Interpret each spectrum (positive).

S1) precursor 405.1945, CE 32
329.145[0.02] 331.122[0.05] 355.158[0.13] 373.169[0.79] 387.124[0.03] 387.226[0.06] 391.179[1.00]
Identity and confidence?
Losses from the precursor: CH4O to 373.169. Tentative formulas, best first: C19H33O7S+, score 0.35. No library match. The spectrum may be mixed. Observed at 10.6 min.

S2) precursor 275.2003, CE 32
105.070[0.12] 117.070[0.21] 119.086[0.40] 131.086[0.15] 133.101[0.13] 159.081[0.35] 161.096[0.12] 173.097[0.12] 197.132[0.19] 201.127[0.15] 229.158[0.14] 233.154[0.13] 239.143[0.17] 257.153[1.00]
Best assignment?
Composition C18H27O2+; not identified further. The spectrum may be mixed. Observed at 10.6 min.
Peaks: 105.070 = C8H9+ (loss of C10H18O2); 117.070 = C9H9+ (loss of C9H18O2); 119.086 = C9H11+ (loss of C9H16O2); 131.086 = C10H11+ (loss of C8H16O2); 133.101 = C10H13+ (loss of C8H14O2); 159.081 = C11H11O+ (loss of C7H16O); 161.096 = C11H13O+ (loss of C7H14O); 173.097 = C12H13O+ (loss of C6H14O); 197.132 = C15H17+ (loss of C3H10O2); 201.127 = C14H17O+ (loss of C4H10O); 229.158 = C16H21O+ (loss of C2H6O); 233.154 = C15H21O2+ (loss of C3H6)

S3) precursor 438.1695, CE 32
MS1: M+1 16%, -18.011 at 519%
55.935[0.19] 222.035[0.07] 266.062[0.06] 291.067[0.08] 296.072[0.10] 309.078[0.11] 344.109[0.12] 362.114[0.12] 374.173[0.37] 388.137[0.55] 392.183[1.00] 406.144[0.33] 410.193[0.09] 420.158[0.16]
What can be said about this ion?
Losses from the precursor: H2O to 420.158, CH4O to 406.144. No formula scored well. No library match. Observed at 10.7 min.

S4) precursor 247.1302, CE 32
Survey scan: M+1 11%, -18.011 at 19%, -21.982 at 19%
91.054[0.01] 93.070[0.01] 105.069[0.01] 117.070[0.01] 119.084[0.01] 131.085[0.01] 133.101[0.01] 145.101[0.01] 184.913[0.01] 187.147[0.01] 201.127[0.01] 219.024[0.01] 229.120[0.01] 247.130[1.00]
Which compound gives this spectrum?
Tentative composition C13H20NaO3+. Observed at 10.7 min.
Peaks: 91.054 = C7H7+ (loss of C6H13NaO3); 93.070 = C7H9+ (loss of C6H11NaO3); 105.069 = C8H9+ (loss of C5H11NaO3); 117.070 = C9H9+ (loss of C4H11NaO3); 131.085 = C10H11+ (loss of C3H9NaO3); 133.101 = C10H13+ (loss of C3H7NaO3); 145.101 = C11H13+ (loss of C2H7NaO3); 229.120 = C13H18NaO2+ (loss of H2O); 247.130 = precursor

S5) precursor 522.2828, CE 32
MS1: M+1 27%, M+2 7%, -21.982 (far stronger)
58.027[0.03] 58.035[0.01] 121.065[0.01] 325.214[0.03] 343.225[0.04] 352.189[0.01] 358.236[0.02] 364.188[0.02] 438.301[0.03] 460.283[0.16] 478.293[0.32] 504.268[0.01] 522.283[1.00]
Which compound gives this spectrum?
Tentative composition C29H41NNaO6+. Observed at 10.7 min.
Peaks: 325.214 = C20H30NaO2+ (loss of C9H11NO4); 343.225 = C20H32NaO3+ (loss of C9H9NO3); 358.236 = C20H33NNaO3+ (loss of C9H8O3); 364.188 = C21H27NNaO3+ (loss of C8H14O3); 438.301 = C28H40NO3+ (loss of CHNaO3); 460.283 = C28H39NNaO3+ (loss of CH2O3); 478.293 = C28H41NNaO4+ (loss of CO2); 522.283 = precursor

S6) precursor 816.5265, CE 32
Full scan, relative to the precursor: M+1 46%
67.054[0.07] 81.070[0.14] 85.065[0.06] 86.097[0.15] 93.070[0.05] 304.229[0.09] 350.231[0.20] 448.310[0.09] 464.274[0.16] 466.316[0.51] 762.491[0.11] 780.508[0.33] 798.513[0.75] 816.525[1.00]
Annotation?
Losses from the precursor: 2 H2O to 780.508. Low-mass fragments fit 93.070 C7H9+, 86.097 C5H12N+, 85.065 C5H9O+, 81.070 C6H9+, 67.054 C5H7+. Possible markers: 86.097 (leucine or isoleucine immonium). No formula scored well. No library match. Observed at 10.7 min.

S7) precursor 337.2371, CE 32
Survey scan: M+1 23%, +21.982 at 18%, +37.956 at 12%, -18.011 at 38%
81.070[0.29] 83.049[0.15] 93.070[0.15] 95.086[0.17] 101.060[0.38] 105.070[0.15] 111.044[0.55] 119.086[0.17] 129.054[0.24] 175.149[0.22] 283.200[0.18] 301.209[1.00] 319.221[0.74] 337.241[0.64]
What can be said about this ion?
Low-mass fragments fit 119.086 C9H11+, 111.044 C6H7O2+, 105.070 C8H9+, 101.060 C5H9O2+, 95.086 C7H11+, 93.070 C7H9+, 83.049 C5H7O+, 81.070 C6H9+. No formula scored well. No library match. Observed at 10.7 min.

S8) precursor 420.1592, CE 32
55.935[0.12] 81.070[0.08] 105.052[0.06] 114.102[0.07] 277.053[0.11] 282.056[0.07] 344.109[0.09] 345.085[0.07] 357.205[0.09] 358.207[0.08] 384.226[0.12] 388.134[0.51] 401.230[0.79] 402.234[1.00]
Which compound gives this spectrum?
Likely iron adduct ion: FeC18H35NO4Cl+. A better scan would help confirm this. The spectrum may be mixed. Observed at 10.7 min.

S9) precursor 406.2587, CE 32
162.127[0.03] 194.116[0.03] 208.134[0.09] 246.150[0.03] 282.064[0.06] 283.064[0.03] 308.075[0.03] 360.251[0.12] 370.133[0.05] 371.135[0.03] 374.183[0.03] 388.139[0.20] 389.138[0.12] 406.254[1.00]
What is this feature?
Low-mass fragments fit 162.127 C11H16N+. No formula scored well. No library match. The spectrum may be mixed. Observed at 10.7 min.

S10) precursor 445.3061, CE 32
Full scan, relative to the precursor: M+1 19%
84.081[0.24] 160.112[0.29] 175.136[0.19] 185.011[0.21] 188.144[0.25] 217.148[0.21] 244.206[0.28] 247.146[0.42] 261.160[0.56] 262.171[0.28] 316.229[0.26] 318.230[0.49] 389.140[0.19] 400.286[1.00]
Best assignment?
Tentative composition C26H41N2O4+. Another ion of the same compound would help confirm this. Observed at 10.7 min.
Peaks: 84.081 = C5H10N+; 160.112 = C11H14N+; 175.136 = C12H17N+•; 188.144 = C13H18N+; 244.206 = C17H26N+; 261.160 = C15H21N2O2+ (loss of C11H20O2); 318.230 = C19H30N2O2+•; 400.286 = C25H38NO3+ (loss of CH3NO)

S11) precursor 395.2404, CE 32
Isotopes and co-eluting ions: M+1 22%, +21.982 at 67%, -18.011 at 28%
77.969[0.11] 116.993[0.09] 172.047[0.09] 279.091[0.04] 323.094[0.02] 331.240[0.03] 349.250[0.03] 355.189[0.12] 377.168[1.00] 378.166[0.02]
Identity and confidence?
Tentative composition C20H36NaO6+. A better scan would help confirm this. Observed at 10.7 min.

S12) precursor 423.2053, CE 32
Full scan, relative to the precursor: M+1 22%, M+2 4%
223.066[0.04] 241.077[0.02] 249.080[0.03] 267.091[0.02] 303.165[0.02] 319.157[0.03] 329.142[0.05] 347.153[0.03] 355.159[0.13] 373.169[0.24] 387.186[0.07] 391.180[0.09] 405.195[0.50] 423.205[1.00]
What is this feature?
Losses from the precursor: H2O to 405.195, CH4O to 391.180, 2 H2O to 387.186. No formula scored well. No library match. Observed at 10.7 min.

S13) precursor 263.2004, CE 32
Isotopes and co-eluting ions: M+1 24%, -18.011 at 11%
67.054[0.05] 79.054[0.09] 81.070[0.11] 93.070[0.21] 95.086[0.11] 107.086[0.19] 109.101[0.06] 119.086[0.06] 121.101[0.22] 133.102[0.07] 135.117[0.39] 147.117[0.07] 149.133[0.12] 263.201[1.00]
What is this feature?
A weak lead: FA 17:3;O, C17H28O3, [M+H-H2O]+. Observed at 10.7 min.
Peaks: 67.054 = C5H7+ (loss of C12H20O2); 79.054 = C6H7+ (loss of C11H20O2); 81.070 = C6H9+ (loss of C11H18O2); 93.070 = C7H9+ (loss of C10H18O2); 95.086 = C7H11+ (loss of C10H16O2); 107.086 = C8H11+ (loss of C9H16O2); 109.101 = C8H13+ (loss of C9H14O2); 119.086 = C9H11+ (loss of C8H16O2); 121.101 = C9H13+ (loss of C8H14O2); 133.102 = C10H13+ (loss of C7H14O2); 135.117 = C10H15+ (loss of C7H12O2); 147.117 = C11H15+ (loss of C6H12O2); 149.133 = C11H17+ (loss of C6H10O2); 263.201 = precursor

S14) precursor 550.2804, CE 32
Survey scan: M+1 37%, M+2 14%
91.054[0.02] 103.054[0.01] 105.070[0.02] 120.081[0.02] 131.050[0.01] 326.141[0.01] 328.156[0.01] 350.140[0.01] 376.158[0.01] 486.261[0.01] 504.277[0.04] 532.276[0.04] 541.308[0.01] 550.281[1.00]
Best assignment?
Tentative composition C32H40NO7+. Observed at 10.8 min.
Possible structures for C32H39NO7 [M+H]+ (probability): SMTP-14, CC(C)=CCCC(C)=CCCC1(C)Oc2c(c(O)cc3c2CN(C(Cc2ccc(O)cc2)C(=O)O)C3=O)CC1O 15%; CC1CCC2C(C)(C)C(O)C(O)CC2(C)C12Cc1c(O)cc3c(c1O2)CN(C(Cc1ccccc1)C(=O)O)C3=O 6%; CC(C)=CCCC(C)=CCCC1(C)Oc2c(c(O)cc3c2CN(C(Cc2ccccc2O)C(=O)O)C3=O)CC1O 4%; other 75%
Peaks: 91.054 = C7H7+; 103.054 = C8H7+; 105.070 = C8H9+; 120.081 = C8H10N+; 131.050 = C9H7O+; 350.140 = C21H20NO4+; 486.261 = C28H38O7+•; 550.281 = precursor

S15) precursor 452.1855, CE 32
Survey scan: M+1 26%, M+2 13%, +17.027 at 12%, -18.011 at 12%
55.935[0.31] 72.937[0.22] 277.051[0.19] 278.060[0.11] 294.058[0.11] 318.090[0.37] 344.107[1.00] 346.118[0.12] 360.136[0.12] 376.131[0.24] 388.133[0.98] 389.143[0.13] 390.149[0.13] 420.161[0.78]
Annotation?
Losses from the precursor: CH4O to 420.161. No formula scored well. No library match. Observed at 10.8 min.

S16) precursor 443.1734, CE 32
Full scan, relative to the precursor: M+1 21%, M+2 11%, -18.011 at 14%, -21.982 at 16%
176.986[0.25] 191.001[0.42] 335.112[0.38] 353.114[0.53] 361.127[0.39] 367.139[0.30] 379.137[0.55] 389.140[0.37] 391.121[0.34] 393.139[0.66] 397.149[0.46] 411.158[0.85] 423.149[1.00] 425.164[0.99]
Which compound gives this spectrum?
Losses from the precursor: H2O to 425.164. No formula scored well. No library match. Observed at 10.8 min.

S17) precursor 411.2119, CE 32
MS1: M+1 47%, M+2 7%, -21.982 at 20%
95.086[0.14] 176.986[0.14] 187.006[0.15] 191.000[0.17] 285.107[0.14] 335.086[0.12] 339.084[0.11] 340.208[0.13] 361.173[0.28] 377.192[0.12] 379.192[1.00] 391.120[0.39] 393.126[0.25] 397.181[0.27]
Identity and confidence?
Low-mass fragments fit 95.086 C7H11+. No formula scored well. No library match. Observed at 10.8 min.

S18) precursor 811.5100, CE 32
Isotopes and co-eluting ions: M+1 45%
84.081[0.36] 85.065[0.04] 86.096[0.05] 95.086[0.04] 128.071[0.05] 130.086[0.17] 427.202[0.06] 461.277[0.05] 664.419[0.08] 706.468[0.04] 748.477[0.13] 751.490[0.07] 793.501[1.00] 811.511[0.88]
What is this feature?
Losses from the precursor: H2O to 793.501. Low-mass fragments fit 130.086 C6H12NO2+, 128.071 C6H10NO2+, 84.081 C5H10N+. Possible markers: 84.081 (lysine or pipecolate immonium). No formula scored well. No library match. Observed at 10.8 min.

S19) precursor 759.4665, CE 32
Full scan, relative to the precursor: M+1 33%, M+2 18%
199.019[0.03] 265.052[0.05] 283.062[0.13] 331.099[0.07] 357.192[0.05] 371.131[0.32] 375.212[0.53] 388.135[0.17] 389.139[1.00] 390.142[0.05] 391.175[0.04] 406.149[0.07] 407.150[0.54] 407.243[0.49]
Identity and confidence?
Tentative formulas, best first: C37H68N4O10P+, score 0.28. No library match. Observed at 10.8 min.

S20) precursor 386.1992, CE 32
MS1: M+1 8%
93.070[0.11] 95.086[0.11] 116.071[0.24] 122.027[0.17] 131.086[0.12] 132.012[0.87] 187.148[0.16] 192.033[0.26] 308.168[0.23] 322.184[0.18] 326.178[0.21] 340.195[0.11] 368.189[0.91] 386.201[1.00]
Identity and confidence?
Ion C19H32NO5S+, likely [M+H]+ of C19H31NO5S; structure open. Observed at 10.8 min.
Peaks: 93.070 = C7H9+; 95.086 = C7H11+; 116.071 = C5H10NO2+; 122.027 = C3H8NO2S+; 131.086 = C10H11+; 132.012 = C4H6NO2S+; 187.148 = C14H19+ (loss of C5H13NO5S); 192.033 = C6H10NO4S+ (loss of C13H22O); 308.168 = C17H26NO2S+ (loss of C2H6O3); 322.184 = C18H28NO2S+ (loss of CH2O2 + H2O); 326.178 = C17H28NO3S+ (loss of C2H4O2); 340.195 = C18H30NO3S+ (loss of CH2O2); 368.189 = C19H30NO4S+ (loss of H2O); 386.201 = precursor

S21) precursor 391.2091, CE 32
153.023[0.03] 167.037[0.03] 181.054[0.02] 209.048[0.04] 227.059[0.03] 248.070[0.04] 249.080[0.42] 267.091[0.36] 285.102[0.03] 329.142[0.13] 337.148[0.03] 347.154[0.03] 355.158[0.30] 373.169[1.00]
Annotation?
Tentative composition C20H32NaO6+. A better scan would help confirm this. The spectrum may be mixed. Observed at 10.8 min.

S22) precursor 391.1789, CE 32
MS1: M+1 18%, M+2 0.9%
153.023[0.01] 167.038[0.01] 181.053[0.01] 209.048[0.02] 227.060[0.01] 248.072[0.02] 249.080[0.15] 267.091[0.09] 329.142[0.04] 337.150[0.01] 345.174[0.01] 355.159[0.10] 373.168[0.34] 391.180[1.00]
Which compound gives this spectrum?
Losses from the precursor: H2O to 373.168, 2 H2O to 355.159. Tentative formulas, best first: C18H31O7S+, score 0.22. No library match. Observed at 10.8 min.

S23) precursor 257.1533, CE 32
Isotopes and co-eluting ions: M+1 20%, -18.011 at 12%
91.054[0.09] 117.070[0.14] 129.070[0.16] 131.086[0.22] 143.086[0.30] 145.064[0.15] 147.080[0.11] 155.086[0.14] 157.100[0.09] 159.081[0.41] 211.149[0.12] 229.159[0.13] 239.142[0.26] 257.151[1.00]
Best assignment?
Losses from the precursor: H2O to 239.142, CO to 229.159, CH2O2 to 211.149. Low-mass fragments fit 155.086 C12H11+, 143.086 C11H11+, 131.086 C10H11+, 129.070 C10H9+, 117.070 C9H9+, 91.054 C7H7+. Possible markers: 91.054 (benzyl or tropylium). No formula scored well. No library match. Observed at 10.8 min.

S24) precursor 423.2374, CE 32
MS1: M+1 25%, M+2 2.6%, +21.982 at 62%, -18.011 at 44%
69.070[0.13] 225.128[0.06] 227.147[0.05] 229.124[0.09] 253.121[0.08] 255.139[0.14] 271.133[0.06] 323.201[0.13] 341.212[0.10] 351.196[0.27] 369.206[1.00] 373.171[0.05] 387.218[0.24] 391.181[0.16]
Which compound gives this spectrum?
Ion C23H35O7+, likely [M+H]+ of C23H34O7; structure open. Observed at 10.8 min.
Peaks: 69.070 = C5H9+; 225.128 = C16H17O+ (loss of C7H18O6); 323.201 = C22H27O2+ (loss of CH8O5); 341.212 = C22H29O3+ (loss of CH6O4); 351.196 = C23H27O3+ (loss of H8O4); 369.206 = C23H29O4+ (loss of 3 H2O); 387.218 = C23H31O5+ (loss of 2 H2O)

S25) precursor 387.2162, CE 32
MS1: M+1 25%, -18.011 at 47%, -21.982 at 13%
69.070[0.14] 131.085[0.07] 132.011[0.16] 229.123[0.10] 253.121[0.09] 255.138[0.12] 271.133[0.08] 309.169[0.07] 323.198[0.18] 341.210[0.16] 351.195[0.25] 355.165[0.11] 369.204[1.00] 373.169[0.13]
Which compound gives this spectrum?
Composition C23H31O5+; not identified further. Observed at 10.8 min.

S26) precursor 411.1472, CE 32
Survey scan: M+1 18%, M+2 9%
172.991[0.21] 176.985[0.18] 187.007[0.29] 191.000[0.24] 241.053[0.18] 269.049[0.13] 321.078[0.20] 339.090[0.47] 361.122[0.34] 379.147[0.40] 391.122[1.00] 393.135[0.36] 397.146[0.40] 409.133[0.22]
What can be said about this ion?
No formula scored well. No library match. Observed at 10.8 min.

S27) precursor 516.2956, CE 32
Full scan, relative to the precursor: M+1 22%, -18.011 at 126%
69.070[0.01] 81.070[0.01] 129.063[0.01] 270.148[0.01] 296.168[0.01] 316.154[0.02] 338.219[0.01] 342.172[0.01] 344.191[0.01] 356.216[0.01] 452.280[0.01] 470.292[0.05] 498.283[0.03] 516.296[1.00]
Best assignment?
Tentative composition C29H42NO7+. Observed at 10.8 min.

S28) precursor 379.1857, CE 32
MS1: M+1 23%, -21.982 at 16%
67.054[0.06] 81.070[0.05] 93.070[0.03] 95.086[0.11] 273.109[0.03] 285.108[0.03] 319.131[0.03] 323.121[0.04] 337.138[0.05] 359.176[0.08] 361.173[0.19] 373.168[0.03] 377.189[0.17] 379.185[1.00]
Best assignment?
Losses from the precursor: C3H6 to 337.138. Low-mass fragments fit 95.086 C7H11+, 93.070 C7H9+, 81.070 C6H9+, 67.054 C5H7+. No formula scored well. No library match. Observed at 10.8 min.

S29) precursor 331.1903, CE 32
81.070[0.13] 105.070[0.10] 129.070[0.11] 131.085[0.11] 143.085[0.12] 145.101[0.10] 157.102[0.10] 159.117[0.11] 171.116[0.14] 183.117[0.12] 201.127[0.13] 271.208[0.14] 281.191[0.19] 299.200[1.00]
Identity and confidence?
Composition C20H27O4+; not identified further. The spectrum may be mixed. Observed at 10.8 min.

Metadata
Organism: Homo sapiens
Acquired on: Thermo Q Exactive HF-X Orbitrap
Birth outcome: Not-live birth
Clinical group: low semen quality
Material: seminal plasma
Run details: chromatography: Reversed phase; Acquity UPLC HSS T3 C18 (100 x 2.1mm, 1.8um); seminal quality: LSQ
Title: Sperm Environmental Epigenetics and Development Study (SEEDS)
